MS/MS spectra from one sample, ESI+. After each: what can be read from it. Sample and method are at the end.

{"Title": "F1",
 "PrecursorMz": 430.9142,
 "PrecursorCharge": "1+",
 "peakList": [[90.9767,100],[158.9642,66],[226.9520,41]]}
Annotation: Reads as salt cluster ion (C6H6O12Na7+). Confidence 0.84. tR 9.7 min.

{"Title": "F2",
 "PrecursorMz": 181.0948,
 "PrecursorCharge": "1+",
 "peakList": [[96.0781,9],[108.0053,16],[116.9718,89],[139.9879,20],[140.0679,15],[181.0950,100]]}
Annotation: Best ion formula, uncertain: C7H14N2NaO2+. tR 8.9 min.

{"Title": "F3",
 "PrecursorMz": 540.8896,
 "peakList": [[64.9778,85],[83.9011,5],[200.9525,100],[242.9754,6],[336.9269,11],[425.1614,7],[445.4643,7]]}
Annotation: Reads as inorganic or metal-containing ion. Confidence 0.80. tR 8.3 min.

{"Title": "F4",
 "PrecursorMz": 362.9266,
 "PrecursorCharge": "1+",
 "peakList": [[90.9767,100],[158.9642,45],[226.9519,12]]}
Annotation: Reads as salt cluster ion (C5H5O10Na6+). Confidence 0.94. tR 9.5 min.

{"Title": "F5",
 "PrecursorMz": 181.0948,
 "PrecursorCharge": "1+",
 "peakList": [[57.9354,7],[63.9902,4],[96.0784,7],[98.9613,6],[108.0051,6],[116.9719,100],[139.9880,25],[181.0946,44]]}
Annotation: Best ion formula, uncertain: C7H14N2NaO2+. Some main peaks are unassigned, so the spectrum may be mixed. tR 11.6 min.

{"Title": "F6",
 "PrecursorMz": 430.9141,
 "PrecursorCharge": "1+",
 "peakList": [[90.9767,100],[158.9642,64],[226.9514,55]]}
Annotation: Reads as salt cluster ion (C6H6O12Na7+). Confidence 0.84. tR 10.1 min.

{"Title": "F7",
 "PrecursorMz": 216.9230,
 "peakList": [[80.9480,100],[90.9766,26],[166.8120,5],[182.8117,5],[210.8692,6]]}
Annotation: Reads as inorganic or metal-containing ion. Confidence 0.65. tR 8.2 min.

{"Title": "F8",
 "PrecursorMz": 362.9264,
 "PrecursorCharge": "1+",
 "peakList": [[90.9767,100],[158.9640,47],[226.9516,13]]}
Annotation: Reads as salt cluster ion (C5H5O10Na6+). Confidence 0.94. tR 11.0 min.

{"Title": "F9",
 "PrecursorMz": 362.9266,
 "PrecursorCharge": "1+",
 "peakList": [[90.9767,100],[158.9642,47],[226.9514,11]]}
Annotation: Reads as salt cluster ion (C5H5O10Na6+). Confidence 0.94. tR 9.1 min.

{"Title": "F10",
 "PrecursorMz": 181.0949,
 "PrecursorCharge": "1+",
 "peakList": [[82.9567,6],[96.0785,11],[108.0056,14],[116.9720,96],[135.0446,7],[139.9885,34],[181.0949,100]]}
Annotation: Best ion formula, uncertain: C7H14N2NaO2+. Some main peaks are unassigned, so the spectrum may be mixed. tR 9.3 min.

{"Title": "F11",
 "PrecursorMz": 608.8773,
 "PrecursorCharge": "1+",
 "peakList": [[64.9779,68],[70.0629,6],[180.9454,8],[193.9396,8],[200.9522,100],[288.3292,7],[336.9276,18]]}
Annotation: Reads as inorganic or metal-containing ion. Confidence 0.80. tR 8.0 min.

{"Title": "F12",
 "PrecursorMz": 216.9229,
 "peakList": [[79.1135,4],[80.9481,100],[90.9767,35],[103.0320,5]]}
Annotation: Reads as inorganic or metal-containing ion. Confidence 0.65. tR 8.6 min.

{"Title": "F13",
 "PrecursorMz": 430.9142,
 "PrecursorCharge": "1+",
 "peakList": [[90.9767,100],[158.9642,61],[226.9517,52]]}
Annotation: Reads as salt cluster ion (C6H6O12Na7+). Confidence 0.84. tR 8.6 min.

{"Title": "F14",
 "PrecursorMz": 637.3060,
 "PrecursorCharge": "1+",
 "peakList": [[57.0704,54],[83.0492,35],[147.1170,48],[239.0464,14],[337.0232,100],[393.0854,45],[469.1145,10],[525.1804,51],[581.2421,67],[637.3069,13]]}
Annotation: Tentatively CC(C)(C)c1ccc(OP2(=O)OCC3(CO2)COP(=O)(Oc2ccc(C(C)(C)C)cc2C(C)(C)C)OC3)c(C(C)(C)C)c1 (C33H50O8P2, [M+H]+). Confidence 0.63. tR 8.1 min.
Possible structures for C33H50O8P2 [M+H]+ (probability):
- CC(C)(C)c1ccc(OP2(=O)OCC3(CO2)COP(=O)(Oc2ccc(C(C)(C)C)cc2C(C)(C)C)OC3)c(C(C)(C)C)c1, p=0.63
- other, p=0.37
Assigned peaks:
- 57.0704 C4H9+
- 83.0492 C5H7O+
- 147.1170 C11H15+
- 239.0464 C11H12O4P+
- 337.0232 C11H15O8P2+
- 393.0854 C15H23O8P2+
- 525.1804 C25H35O8P2+
- 581.2421 C29H43O8P2+ loss of C4H8
- 637.3069 precursor

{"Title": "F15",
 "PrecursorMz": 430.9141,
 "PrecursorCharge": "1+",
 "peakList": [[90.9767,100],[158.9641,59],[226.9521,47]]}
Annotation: Reads as salt cluster ion (C6H6O12Na7+). Confidence 0.84. tR 11.2 min.

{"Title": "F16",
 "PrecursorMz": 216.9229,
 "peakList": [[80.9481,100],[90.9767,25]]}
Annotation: Reads as salt cluster ion (C2O2ClF3Na3+). Confidence 0.97. tR 11.8 min.

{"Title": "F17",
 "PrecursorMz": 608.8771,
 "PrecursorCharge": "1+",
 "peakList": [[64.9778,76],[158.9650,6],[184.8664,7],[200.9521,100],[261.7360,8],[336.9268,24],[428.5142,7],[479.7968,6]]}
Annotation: Reads as inorganic or metal-containing ion. Confidence 0.80. tR 8.4 min.

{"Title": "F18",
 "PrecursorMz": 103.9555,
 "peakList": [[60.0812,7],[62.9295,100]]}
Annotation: Reads as inorganic or metal-containing ion. This scan alone may not settle the call. Confidence 0.78. tR 11.8 min.

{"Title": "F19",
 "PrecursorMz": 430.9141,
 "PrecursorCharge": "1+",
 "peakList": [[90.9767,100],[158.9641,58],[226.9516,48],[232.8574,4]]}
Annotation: Reads as salt cluster ion (C6H6O12Na7+). Confidence 0.84. tR 9.4 min.

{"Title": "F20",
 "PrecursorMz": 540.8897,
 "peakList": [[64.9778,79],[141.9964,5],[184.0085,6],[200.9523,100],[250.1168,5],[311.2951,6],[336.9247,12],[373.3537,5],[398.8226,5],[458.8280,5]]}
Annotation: Reads as inorganic or metal-containing ion. Confidence 0.80. tR 8.7 min.

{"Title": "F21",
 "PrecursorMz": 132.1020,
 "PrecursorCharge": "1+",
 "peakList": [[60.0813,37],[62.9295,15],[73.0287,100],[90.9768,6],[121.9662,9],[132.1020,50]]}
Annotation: Ion C6H14NO2+, likely [M]+ of C6H14NO2; structure open. Likely class: Organonitrogen compounds. Confidence 0.79. tR 11.7 min.
Possible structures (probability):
- 2-formyloxyethyl(trimethyl)azanium, C[N+](C)(C)CCOC=O as [M]+, p=0.44
- Beta-alanine betaine, C[N+](C)(C)CCC(=O)[O-] as [M+H]+, p=0.11
- other, p=0.45
Assigned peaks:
- 60.0813 C3H10N+ loss of C3H4O2
- 73.0287 C3H5O2+ loss of C3H9N
- 132.1020 precursor

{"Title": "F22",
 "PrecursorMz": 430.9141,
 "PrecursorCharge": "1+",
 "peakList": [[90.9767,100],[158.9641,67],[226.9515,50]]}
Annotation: Reads as salt cluster ion (C6H6O12Na7+). Confidence 0.84. tR 9.0 min.

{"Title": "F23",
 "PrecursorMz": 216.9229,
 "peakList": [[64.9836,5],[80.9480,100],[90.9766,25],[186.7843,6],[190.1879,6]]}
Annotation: Reads as inorganic or metal-containing ion. Confidence 0.65. tR 8.9 min.

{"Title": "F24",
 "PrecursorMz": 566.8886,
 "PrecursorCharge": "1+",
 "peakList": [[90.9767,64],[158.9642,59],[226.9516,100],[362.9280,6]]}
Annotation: Reads as inorganic or metal-containing ion. Confidence 0.80. tR 11.8 min.

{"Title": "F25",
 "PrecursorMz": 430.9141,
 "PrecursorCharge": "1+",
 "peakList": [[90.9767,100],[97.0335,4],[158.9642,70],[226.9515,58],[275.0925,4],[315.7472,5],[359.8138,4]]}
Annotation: Reads as salt cluster ion (C6H6O12Na7+). Confidence 0.84. tR 11.6 min.

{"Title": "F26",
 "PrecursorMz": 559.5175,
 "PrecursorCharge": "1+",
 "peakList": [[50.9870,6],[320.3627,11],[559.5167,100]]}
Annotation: The ion is C34H68N2NaO2+. This ion alone may not settle the call. tR 9.1 min.

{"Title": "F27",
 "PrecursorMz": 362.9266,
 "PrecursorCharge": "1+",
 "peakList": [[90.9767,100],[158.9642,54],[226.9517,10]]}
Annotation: Reads as salt cluster ion (C5H5O10Na6+). Confidence 0.94. tR 9.9 min.

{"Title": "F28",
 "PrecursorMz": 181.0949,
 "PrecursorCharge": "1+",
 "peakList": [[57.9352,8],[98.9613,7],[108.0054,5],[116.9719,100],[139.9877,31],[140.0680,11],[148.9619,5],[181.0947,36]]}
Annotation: Best ion formula, uncertain: C7H14N2NaO2+. Some main peaks are unassigned, so the spectrum may be mixed. tR 8.2 min.

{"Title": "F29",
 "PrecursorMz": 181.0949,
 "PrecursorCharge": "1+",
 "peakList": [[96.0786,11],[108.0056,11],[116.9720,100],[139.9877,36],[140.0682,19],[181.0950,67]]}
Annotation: Best ion formula, uncertain: C7H14N2NaO2+. Some main peaks are unassigned, so the spectrum may be mixed. tR 8.5 min.

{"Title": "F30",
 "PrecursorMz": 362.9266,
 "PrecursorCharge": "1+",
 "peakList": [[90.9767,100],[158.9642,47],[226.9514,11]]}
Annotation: Reads as salt cluster ion (C5H5O10Na6+). Confidence 0.94. tR 8.8 min.

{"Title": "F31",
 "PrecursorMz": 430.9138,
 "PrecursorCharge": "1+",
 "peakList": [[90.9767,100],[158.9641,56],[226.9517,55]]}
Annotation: Reads as salt cluster ion (C6H6O12Na7+). Confidence 0.84. tR 10.5 min.

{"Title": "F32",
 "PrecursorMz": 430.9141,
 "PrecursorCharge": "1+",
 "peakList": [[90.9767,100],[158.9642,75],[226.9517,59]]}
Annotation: Reads as salt cluster ion (C6H6O12Na7+). Confidence 0.84. tR 8.3 min.

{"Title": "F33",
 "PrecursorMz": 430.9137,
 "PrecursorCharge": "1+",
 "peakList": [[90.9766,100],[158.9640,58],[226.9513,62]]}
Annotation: Reads as salt cluster ion (C6H6O12Na7+). Confidence 0.84. tR 10.9 min.

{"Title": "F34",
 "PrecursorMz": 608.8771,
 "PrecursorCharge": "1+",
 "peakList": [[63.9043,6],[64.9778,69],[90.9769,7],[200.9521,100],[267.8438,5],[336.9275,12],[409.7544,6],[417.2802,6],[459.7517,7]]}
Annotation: Reads as inorganic or metal-containing ion. Confidence 0.80. tR 8.8 min.

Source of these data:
Source given for the study: environmental samples
Mass spectrometer: Q Exactive
Study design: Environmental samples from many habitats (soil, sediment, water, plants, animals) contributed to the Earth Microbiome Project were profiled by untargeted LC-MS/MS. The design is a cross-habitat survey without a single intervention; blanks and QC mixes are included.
This injection: method: C18 reversed-phase, positive mode, Q Exactive DDA; material: soil
Project: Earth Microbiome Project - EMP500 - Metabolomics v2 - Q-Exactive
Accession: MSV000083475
